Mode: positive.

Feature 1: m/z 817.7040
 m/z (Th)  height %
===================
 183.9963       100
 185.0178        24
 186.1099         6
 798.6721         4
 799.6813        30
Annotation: Ion formula probably C47H96N2O6P+. What was isolated is the M+2 isotope of that ion. RT 1450 s.

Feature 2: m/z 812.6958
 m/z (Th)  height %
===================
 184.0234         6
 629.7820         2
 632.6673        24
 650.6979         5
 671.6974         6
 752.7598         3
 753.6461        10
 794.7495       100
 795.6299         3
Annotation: Ion formula probably C48H94NO8+. Much of the strong signal is not assigned to this ion. RT 1457 s.

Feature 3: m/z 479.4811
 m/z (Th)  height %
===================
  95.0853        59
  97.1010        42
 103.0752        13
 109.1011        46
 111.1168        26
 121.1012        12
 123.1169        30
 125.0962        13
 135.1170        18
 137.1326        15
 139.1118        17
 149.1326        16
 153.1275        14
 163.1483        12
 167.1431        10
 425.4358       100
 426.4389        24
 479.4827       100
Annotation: Ion formula probably C32H63O2+. RT 1444 s.
Assigned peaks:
  479.4827 precursor
  425.4358 C28H57O2+ (loss of C4H6)
  167.1431 C11H19O+
  163.1483 C12H19+
  153.1275 C10H17O+
  149.1326 C11H17+
  139.1118 C9H15O+
  137.1326 C10H17+
  135.1170 C10H15+
  125.0962 C8H13O+
  123.1169 C9H15+
  121.1012 C9H13+
  111.1168 C8H15+
  109.1011 C8H13+
  103.0752 C5H11O2+
  97.1010 C7H13+
  95.0853 C7H11+

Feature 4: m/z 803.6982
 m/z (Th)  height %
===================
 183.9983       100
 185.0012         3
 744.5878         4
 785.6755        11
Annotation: Composition C46H96N2O6P+; not identified further. This scan alone may not settle the call. Much of the strong signal is not assigned to this ion. RT 1438 s.

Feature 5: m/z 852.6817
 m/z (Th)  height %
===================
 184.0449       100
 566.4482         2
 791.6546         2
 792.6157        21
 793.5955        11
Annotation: Ion formula probably C50H95NO7P+. This scan alone may not settle the call. RT 1430 s.

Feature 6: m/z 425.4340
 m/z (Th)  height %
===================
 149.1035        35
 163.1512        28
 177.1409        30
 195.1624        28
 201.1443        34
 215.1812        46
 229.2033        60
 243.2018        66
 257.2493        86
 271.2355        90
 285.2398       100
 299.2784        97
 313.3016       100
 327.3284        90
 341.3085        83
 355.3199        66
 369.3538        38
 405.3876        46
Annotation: Ion formula probably C28H57O2+. Much of the strong signal is not assigned to this ion. RT 1447 s.

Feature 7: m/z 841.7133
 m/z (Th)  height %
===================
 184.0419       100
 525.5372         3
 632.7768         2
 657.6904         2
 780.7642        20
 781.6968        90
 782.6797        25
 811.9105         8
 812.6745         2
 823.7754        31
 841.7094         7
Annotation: Composition C49H98N2O6P+; not identified further. This scan alone may not settle the call. RT 1440 s.

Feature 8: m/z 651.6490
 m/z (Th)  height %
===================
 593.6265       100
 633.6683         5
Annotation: Reads as inorganic or metal-containing ion. RT 1426 s.

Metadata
Species: Homo sapiens
Study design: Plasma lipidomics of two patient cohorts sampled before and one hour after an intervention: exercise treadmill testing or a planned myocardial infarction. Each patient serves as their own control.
Material: plasma
Extract: modified Folch chloroform/methanol
Method: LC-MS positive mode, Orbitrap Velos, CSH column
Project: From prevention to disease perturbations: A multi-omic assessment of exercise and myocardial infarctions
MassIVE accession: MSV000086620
